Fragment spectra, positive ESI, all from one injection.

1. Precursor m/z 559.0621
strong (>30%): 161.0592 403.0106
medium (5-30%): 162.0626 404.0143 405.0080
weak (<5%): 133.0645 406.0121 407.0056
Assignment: Likely formula C22H18Cl2F6N2O4 ([M+H]+, ion C22H19Cl2F6N2O4+). Likely class: Benzene and substituted derivatives. (p = 0.70). Retention 6.4 min.

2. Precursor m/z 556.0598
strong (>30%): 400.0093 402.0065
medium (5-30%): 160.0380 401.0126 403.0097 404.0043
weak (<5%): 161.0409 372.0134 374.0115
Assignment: Candidate ion formulas, none certain: C22H22NO12S2+ (score 0.17, explains 100%). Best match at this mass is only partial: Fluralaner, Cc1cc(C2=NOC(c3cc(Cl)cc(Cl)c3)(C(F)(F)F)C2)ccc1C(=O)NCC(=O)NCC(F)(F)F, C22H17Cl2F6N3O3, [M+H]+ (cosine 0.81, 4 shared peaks). Retention 6.9 min.

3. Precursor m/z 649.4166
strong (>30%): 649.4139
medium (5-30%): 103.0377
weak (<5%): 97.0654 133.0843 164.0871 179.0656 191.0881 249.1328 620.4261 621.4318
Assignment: Small ions: 103.0377 C4H7O3+, 97.0654 C6H9O+. Retention 7.8 min.

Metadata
Source: Acinonyx jubatus
Mass spectrometer: maXis
Run details: treatment: original diet (Special Beef); method: C18 positive ESI maXis; health: unhealthy; material: feces
Dataset: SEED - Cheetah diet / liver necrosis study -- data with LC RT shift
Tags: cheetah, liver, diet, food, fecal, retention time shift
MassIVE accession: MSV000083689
